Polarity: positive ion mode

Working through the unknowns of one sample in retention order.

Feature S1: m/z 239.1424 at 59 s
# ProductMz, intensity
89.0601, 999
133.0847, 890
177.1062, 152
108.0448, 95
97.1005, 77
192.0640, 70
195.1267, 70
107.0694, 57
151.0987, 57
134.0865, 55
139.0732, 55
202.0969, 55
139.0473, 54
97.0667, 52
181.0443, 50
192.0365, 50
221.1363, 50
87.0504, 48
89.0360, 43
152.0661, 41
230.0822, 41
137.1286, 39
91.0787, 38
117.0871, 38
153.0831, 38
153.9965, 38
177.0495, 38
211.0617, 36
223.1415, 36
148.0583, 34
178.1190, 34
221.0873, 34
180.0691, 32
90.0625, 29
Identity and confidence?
Small ions: 107.0694 C4H11O3+, 89.0601 C4H9O2+. Commonly read as 89.0601 (polyethylene glycol unit), though other structures fit. Formula: undetermined. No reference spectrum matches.

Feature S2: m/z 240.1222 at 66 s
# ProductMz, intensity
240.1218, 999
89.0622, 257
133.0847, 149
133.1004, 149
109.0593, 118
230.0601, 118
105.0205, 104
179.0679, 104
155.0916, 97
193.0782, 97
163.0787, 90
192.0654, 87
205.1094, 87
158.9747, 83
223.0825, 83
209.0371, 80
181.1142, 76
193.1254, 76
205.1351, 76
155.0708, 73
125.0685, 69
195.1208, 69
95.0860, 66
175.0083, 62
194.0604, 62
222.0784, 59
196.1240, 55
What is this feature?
Small ions: 133.1004 C10H13+, 95.0860 C7H11+. Formula: undetermined. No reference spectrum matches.

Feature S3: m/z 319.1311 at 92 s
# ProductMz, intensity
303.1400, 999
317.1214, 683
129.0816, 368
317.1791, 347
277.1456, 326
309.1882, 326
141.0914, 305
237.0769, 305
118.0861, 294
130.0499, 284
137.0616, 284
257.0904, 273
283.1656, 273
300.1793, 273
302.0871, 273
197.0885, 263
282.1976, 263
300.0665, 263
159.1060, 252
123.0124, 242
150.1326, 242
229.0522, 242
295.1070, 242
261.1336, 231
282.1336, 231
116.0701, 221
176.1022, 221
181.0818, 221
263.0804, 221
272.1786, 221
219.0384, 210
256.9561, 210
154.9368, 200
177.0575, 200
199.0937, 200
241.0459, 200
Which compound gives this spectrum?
Small ions: 141.0914 C8H13O2+, 130.0499 C5H8NO3+, 118.0861 C5H12NO2+, 116.0701 C5H10NO2+. Formula: undetermined. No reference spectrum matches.

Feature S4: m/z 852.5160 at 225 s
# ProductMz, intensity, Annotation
215.1278, 999, C11H19O4+
852.5142, 956, C38H78NO19+ (precursor)
303.1776, 221, 
89.0603, 204, C4H9O2+
849.3965, 192, 
259.1561, 172, C16H21NO2+•
133.0833, 163, 
177.1105, 153, 
835.4918, 117, C38H75O19+ loss of NH3
189.1149, 96, 
216.1260, 95, 
392.2350, 86, C29H30N+
347.2177, 78, 
391.2269, 75, C26H31O3+
241.1426, 58, C13H21O4+
145.0858, 55, C7H13O3+
836.4770, 55, 
837.5037, 50, 
850.4077, 48, 
505.2932, 47, 
849.4726, 47, 
221.1319, 46, C17H17+
197.1127, 43, 
367.2066, 42, C27H27O+
435.2632, 42, 
380.1210, 41, 
436.2592, 41, 
467.2491, 40, 
553.3182, 40, 
572.2825, 40, 
81.0324, 39, 
395.2060, 39, 
523.2950, 39, 
155.0827, 38, 
277.1541, 38, 
86.1003, 37, 
Best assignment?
Ion formula probably C38H78NO19+.
Possible structures for C38H74O19 [M+NH4]+ (probability): O=C(O)CCCCCCCC(=O)OCCOCCOCCOCCOCCOCCOCCOCCOCCOCCOCCOCCOCCOCC(O)CO (in silico) 16% | none of these 84%

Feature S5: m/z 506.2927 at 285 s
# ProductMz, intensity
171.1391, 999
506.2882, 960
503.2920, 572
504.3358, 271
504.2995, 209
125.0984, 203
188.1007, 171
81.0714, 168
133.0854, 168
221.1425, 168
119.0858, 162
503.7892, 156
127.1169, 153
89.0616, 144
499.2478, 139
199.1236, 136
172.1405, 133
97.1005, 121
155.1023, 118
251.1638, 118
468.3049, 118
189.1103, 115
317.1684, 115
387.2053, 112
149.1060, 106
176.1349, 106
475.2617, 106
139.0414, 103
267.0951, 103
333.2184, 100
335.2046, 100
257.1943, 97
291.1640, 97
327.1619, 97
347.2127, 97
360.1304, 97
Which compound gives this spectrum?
Small ions: 119.0858 C9H11+, 97.1005 C7H13+. Formula: undetermined. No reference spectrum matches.

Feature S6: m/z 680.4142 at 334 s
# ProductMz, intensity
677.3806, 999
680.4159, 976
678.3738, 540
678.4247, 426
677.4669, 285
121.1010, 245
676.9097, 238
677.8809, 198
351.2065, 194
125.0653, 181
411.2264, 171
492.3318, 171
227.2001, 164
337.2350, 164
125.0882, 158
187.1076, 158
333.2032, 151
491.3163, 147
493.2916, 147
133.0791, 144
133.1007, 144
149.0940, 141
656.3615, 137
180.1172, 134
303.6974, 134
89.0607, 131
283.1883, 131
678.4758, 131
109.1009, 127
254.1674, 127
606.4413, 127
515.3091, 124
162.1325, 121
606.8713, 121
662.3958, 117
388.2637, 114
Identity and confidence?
Small ions: 133.1007 C10H13+, 121.1010 C9H13+, 109.1009 C8H13+. Formula: undetermined. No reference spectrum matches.

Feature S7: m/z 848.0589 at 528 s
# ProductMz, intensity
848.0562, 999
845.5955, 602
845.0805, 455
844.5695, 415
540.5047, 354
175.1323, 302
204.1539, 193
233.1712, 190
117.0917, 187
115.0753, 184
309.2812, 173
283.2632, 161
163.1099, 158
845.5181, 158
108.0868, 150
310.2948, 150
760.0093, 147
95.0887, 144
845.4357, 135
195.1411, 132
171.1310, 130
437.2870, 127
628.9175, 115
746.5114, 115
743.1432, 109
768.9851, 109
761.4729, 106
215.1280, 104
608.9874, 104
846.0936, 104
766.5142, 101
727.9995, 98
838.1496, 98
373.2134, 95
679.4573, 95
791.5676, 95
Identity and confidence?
Small ions: 115.0753 C6H11O2+. Formula: undetermined. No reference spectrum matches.
